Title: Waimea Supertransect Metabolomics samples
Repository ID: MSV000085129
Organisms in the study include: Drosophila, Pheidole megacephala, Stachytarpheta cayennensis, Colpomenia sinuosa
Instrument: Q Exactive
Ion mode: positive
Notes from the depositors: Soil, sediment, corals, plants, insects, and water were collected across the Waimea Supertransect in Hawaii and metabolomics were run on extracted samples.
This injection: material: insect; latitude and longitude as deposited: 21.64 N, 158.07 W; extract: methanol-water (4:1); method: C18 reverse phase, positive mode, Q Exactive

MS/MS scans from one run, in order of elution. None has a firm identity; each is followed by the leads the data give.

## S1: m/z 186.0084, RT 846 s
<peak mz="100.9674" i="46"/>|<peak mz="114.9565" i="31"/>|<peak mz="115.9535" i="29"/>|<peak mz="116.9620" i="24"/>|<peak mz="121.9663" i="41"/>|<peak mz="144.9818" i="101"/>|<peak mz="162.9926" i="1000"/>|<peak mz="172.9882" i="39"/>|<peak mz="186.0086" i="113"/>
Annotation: Reads as inorganic or metal-containing ion.

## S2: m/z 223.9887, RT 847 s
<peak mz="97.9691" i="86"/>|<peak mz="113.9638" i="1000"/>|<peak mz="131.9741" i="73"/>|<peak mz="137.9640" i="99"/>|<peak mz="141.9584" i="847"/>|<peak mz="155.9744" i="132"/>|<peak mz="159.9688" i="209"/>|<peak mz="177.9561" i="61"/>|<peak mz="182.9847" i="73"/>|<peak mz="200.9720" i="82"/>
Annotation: Reads as inorganic or metal-containing ion.

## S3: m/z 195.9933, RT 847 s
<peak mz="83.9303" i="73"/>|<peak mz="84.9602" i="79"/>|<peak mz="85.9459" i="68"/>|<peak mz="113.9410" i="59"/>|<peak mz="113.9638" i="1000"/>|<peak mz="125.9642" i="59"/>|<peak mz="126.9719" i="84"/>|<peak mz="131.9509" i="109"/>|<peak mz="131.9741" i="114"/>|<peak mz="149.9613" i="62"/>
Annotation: Reads as inorganic or metal-containing ion.

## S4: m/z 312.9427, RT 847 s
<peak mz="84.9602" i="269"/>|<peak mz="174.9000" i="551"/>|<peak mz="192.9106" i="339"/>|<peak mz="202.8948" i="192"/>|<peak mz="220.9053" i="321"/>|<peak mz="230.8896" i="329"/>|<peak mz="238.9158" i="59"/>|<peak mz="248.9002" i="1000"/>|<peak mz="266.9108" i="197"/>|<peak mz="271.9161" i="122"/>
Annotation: Reads as inorganic or metal-containing ion.

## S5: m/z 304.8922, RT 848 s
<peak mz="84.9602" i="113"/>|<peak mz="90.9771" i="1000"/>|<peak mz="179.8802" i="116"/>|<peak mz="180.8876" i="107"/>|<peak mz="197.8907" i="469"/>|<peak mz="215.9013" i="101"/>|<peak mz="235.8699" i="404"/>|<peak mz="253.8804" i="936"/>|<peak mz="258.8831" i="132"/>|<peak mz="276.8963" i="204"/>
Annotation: Reads as inorganic or metal-containing ion.

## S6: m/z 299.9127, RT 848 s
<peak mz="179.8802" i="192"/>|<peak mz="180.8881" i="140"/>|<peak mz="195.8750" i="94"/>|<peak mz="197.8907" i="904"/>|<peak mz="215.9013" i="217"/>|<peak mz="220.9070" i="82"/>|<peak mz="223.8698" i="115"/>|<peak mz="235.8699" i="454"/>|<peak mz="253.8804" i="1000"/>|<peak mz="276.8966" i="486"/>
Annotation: Reads as inorganic or metal-containing ion.

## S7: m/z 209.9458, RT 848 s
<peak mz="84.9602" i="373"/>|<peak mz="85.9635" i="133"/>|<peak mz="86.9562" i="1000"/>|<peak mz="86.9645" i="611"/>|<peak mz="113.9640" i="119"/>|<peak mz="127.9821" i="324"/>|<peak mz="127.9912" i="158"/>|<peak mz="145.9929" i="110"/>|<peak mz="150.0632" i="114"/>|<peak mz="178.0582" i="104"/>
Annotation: Reads as inorganic or metal-containing ion.

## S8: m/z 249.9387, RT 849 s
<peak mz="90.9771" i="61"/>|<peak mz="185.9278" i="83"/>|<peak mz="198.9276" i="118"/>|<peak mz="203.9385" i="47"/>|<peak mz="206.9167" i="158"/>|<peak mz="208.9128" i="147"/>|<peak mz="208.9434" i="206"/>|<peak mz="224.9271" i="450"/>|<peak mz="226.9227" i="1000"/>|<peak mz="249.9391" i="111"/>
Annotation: Reads as inorganic or metal-containing ion.
